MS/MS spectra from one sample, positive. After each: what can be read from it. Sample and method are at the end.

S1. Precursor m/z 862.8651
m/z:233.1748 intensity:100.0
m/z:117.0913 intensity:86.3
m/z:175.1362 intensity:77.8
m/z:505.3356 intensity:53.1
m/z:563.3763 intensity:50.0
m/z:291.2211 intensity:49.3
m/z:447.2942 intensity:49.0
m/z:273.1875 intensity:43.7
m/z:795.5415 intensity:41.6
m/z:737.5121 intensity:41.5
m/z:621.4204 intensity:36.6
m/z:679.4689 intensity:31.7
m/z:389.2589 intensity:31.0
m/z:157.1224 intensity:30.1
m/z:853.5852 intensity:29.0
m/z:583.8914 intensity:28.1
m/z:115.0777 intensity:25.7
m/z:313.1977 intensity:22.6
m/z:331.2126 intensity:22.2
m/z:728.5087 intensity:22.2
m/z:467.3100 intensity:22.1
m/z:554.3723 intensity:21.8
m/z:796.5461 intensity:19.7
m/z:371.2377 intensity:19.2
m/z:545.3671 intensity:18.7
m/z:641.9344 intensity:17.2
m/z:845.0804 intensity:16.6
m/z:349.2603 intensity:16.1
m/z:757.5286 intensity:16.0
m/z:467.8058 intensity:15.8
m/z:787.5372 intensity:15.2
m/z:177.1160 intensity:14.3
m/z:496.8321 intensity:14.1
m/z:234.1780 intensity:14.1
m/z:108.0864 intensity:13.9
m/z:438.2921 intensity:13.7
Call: By mass alone: 157.1224 C9H17O2+, 117.0913 C6H13O2+. No confident formula. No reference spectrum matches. tR 655 s.

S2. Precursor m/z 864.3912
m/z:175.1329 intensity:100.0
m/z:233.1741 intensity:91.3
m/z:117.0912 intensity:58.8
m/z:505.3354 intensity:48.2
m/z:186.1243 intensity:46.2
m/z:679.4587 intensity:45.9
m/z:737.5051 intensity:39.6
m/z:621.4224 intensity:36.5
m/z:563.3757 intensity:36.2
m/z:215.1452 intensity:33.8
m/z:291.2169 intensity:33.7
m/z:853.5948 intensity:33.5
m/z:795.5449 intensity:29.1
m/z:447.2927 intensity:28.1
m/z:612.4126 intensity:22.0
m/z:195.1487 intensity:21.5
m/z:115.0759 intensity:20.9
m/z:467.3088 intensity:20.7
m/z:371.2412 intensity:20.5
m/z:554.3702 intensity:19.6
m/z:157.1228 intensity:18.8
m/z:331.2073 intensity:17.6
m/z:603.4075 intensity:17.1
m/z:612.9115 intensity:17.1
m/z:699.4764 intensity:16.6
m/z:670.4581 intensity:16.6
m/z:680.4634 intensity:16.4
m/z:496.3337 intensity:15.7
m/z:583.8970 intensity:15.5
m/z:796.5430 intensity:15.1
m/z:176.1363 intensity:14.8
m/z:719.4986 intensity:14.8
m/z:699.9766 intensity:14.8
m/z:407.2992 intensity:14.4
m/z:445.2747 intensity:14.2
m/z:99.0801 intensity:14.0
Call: By mass alone: 157.1228 C9H17O2+, 117.0912 C6H13O2+, 115.0759 C6H11O2+. No confident formula. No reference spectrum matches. tR 689 s.

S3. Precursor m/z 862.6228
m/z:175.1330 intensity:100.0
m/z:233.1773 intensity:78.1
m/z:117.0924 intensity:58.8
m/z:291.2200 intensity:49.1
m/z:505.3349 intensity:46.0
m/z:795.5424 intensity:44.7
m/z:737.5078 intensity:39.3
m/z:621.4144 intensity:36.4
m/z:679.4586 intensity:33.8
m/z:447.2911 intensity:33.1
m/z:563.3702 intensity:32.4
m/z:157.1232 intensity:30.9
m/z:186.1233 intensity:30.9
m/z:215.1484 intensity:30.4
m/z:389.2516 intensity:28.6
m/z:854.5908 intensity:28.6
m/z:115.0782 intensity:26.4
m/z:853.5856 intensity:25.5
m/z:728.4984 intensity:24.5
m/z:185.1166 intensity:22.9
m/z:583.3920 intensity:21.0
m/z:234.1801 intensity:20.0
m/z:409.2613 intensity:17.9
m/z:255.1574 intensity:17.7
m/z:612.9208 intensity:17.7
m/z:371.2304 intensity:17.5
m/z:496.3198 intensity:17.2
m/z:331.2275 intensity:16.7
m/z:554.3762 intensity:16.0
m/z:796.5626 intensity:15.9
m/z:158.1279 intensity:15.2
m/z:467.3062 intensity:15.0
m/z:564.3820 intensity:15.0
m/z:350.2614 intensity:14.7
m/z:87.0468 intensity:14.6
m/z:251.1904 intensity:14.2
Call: By mass alone: 157.1232 C9H17O2+. No confident formula. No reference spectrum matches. tR 699 s.

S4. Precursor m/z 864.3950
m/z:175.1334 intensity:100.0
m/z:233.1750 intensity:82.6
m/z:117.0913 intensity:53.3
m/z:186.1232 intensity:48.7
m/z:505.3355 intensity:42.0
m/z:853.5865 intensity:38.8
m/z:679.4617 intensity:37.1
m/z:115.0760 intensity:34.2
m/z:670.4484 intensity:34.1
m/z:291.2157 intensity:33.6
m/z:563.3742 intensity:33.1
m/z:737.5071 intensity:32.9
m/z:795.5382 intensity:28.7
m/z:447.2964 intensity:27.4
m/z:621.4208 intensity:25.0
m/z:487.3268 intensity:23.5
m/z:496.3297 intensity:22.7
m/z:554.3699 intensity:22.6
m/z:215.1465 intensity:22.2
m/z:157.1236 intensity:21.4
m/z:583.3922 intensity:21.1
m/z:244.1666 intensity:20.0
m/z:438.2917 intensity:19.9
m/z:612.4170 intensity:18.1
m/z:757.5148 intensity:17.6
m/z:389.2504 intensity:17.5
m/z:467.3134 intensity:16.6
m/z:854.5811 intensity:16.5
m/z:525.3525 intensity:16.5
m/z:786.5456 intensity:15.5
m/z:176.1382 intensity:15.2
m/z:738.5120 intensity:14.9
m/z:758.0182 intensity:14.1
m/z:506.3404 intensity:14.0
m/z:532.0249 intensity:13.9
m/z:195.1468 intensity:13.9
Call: By mass alone: 117.0913 C6H13O2+, 115.0760 C6H11O2+. No confident formula. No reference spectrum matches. tR 657 s.

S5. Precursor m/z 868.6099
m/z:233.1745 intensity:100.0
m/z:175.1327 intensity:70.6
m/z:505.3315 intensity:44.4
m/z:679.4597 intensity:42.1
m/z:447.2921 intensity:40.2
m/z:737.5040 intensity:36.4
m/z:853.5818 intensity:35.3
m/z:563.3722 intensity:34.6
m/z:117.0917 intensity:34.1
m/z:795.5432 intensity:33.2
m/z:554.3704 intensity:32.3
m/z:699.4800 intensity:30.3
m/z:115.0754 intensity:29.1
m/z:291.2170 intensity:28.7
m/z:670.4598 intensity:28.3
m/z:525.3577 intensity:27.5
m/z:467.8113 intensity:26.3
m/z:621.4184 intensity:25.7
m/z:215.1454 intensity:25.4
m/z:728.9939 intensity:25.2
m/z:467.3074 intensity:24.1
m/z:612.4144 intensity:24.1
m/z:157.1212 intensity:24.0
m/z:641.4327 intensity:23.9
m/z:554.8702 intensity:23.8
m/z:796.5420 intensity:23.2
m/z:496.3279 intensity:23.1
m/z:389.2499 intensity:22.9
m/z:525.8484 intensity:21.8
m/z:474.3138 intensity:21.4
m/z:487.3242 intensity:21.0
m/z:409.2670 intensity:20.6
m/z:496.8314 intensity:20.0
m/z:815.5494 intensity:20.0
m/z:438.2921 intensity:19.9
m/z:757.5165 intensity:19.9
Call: By mass alone: 117.0917 C6H13O2+, 115.0754 C6H11O2+. No confident formula. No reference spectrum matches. tR 710 s.

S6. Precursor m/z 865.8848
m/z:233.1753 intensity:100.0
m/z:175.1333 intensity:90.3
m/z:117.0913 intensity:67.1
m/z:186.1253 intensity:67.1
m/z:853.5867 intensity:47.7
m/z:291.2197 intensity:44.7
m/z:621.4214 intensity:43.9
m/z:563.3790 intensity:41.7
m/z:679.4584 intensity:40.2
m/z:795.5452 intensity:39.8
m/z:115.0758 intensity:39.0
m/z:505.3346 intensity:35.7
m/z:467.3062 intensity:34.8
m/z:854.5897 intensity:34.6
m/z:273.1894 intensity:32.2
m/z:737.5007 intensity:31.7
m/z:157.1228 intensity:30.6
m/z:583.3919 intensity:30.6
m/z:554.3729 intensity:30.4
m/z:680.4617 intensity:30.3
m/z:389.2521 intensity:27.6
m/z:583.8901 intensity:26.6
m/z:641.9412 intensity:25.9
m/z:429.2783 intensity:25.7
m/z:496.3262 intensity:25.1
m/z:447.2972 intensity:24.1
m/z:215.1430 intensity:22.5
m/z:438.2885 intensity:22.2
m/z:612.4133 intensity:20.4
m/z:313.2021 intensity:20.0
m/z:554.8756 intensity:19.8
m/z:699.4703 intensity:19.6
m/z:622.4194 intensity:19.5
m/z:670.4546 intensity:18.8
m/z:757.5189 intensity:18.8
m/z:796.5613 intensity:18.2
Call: By mass alone: 157.1228 C9H17O2+, 117.0913 C6H13O2+, 115.0758 C6H11O2+. No confident formula. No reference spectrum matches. tR 673 s.

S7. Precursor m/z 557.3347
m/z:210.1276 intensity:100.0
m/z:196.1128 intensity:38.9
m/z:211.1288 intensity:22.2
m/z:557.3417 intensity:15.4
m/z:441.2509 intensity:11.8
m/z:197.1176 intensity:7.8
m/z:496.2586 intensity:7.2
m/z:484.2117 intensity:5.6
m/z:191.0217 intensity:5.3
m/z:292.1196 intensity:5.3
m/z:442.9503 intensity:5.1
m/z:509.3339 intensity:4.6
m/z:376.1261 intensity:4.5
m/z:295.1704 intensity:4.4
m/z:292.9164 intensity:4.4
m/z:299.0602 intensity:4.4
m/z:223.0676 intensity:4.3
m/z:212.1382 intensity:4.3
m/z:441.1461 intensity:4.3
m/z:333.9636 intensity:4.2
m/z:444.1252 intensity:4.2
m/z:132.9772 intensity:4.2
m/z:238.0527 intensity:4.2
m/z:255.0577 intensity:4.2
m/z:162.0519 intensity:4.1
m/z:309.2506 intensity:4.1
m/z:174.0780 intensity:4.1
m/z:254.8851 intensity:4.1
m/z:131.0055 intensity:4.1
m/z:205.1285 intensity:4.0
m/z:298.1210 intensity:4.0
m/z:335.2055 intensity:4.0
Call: Formula candidates: C28H50N2O7P+ 0.26. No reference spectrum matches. tR 409 s.

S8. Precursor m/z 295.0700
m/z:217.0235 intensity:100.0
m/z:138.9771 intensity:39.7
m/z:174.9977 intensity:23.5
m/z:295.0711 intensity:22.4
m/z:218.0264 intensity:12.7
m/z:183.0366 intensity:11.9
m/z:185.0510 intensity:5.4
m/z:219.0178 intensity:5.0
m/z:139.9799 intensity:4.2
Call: Precursor loses C6H6 to 217.0235. [M+H]+ of C18H15PS, probably Triphenylphosphine sulfide, S=P(c1ccccc1)(c1ccccc1)c1ccccc1. Class: Benzene and substituted derivatives. tR 393 s.
Structure candidates for C18H15PS [M+H]+, most likely first: Triphenylphosphine sulfide, S=P(c1ccccc1)(c1ccccc1)c1ccccc1: 0.81 | 2-diphenylphosphanylbenzenethiol, Sc1ccccc1P(c1ccccc1)c1ccccc1: 0.04 | not listed: 0.15

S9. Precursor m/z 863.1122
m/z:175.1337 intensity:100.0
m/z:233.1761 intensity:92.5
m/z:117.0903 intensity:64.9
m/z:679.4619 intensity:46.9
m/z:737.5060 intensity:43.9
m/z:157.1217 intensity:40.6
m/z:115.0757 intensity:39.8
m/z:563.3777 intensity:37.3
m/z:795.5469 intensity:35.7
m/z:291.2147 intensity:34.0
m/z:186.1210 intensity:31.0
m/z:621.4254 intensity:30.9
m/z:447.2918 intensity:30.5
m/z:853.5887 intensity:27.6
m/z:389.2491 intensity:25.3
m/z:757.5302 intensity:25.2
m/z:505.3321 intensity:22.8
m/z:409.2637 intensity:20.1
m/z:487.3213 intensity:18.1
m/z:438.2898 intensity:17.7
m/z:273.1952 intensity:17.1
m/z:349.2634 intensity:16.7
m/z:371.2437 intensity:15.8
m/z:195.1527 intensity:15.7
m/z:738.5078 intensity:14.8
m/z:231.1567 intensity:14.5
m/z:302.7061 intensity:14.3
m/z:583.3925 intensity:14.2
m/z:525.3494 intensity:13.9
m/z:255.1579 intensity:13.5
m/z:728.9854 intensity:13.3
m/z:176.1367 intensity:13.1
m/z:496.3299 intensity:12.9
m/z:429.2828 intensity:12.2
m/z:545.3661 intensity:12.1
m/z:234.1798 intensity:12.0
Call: By mass alone: 115.0757 C6H11O2+. No confident formula. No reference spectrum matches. tR 715 s.

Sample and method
Sample origin: Mus musculus
Instrument: impact
Study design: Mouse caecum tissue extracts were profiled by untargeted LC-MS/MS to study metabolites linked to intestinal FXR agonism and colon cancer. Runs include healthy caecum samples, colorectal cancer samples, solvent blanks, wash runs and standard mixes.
Health: healthy
Extract: methanol-water (1:1)
Material: caecum tissue
Method: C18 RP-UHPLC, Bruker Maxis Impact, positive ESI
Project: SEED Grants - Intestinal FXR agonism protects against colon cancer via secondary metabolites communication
